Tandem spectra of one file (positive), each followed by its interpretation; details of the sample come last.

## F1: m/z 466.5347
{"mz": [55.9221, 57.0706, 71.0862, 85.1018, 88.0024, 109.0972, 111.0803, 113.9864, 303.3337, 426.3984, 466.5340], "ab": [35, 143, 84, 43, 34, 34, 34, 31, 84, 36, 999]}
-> Ion formula C32H68N+; adduct and structure open. tR 7.1 min.

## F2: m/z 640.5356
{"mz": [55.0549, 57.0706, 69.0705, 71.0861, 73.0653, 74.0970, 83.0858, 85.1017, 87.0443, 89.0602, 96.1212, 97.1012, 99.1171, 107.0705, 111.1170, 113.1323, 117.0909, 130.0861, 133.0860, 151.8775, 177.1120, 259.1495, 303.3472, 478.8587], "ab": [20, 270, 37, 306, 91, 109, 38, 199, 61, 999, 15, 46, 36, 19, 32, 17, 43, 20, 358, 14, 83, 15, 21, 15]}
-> [M+NH4]+ of C34H70O9; a weak lead is CCCCCCCCCCCCCCCCCCOCCOCCOCCOCCOCCOCCOCCOCCO or something close to it. Likely class: Organooxygen compounds. Confidence 0.62. tR 6.1 min.
Chance of each structure for C34H70O9 [M+NH4]+: CCCCCCCCCCCCCCCCCCOCCOCCOCCOCCOCCOCCOCCOCCO (62%); not listed (38%)
Assigned peaks: 117.0909 C6H13O2+; 97.1012 C7H13+; 87.0443 C4H7O2+; 85.1017 C6H13+; 73.0653 C4H9O+; 71.0861 C5H11+; 57.0706 C4H9+

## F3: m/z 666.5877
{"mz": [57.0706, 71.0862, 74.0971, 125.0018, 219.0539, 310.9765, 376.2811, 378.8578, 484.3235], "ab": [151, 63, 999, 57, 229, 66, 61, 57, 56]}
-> By mass alone: 74.0971 C4H12N+, 71.0862 C5H11+. tR 6.2 min.

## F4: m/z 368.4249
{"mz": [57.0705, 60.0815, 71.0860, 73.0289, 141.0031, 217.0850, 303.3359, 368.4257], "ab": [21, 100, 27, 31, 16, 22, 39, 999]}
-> Ion formula probably C25H54N+. Confidence 0.77. tR 7.6 min.
Chance of each structure for C25H54N [M]+: docosyl(trimethyl)azanium, CCCCCCCCCCCCCCCCCCCCCC[N+](C)(C)C (22%); methyltrioctylammonium, CCCCCCCC[N+](C)(CCCCCCCC)CCCCCCCC (8%); docosan-5-yl(trimethyl)azanium, CCCCCCCCCCCCCCCCCC(CCCC)[N+](C)(C)C (3%); not listed (67%)
Assigned peaks: 368.4257 C25H54N+ (precursor); 71.0860 C5H11+; 60.0815 C3H10N+; 57.0705 C4H9+

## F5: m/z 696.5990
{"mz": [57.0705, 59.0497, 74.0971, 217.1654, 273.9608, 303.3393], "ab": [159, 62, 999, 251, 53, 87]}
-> By mass alone: 74.0971 C4H12N+, 59.0497 C3H7O+, 57.0705 C4H9+. tR 6.0 min.

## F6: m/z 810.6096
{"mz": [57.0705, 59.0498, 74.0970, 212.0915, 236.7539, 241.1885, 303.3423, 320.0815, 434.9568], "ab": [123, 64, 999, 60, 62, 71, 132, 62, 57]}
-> By mass alone: 74.0970 C4H12N+, 57.0705 C4H9+. tR 6.2 min.

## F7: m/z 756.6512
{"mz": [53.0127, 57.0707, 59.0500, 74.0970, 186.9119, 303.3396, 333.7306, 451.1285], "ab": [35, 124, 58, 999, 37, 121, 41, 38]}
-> By mass alone: 74.0970 C4H12N+. Ranked ion formulas (unconfirmed): C48H86NO5+ (score 0.16, explains 37%). tR 6.4 min.

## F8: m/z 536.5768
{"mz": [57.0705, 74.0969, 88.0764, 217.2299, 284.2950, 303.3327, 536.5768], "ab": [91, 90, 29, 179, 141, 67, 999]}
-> Ion formula probably C36H74NO+. The call may need more than this one scan. Confidence 0.60. tR 7.5 min.
Chance of each structure for C36H73NO [M+H]+: N-octadecyloctadecanamide, CCCCCCCCCCCCCCCCCCNC(=O)CCCCCCCCCCCCCCCCC (24%); not listed (76%)
Assigned peaks: 536.5768 C36H74NO+ (precursor); 284.2950 C18H38NO+; 88.0764 C4H10NO+; 74.0969 C4H12N+; 57.0705 C4H9+

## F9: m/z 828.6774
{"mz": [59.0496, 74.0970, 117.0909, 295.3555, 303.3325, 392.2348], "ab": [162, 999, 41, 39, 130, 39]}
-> By mass alone: 74.0970 C4H12N+, 59.0496 C3H7O+. tR 6.1 min.

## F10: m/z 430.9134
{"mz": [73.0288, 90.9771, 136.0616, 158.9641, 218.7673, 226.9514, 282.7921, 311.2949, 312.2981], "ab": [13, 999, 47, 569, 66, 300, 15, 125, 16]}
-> Likely salt cluster ion: C6H6O12Na7+. Confidence 0.84. tR 7.6 min.

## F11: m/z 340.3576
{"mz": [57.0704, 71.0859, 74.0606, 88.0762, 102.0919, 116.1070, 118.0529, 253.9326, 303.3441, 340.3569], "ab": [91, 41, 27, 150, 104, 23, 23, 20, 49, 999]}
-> [M+H]+ of C22H45NO; a weak lead is Docosanamide, CCCCCCCCCCCCCCCCCCCCCC(N)=O or something close to it. Likely class: Fatty Acyls. Confidence 0.61. tR 6.6 min.
Chance of each structure for C22H45NO [M+H]+: Docosanamide, CCCCCCCCCCCCCCCCCCCCCC(N)=O (61%); not listed (39%)
Assigned peaks: 340.3569 C22H46NO+ (precursor); 116.1070 C6H14NO+; 102.0919 C5H12NO+; 88.0762 C4H10NO+; 74.0606 C3H8NO+; 71.0859 C5H11+; 57.0704 C4H9+

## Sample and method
Sample origin: Staphylococcus
Instrument: Q Exactive HF
Preparation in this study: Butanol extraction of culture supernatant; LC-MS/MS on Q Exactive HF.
Medium: BHI
Title: Staphylococcus epidermidis antimicrobial peptides and heterologous BGC knockout
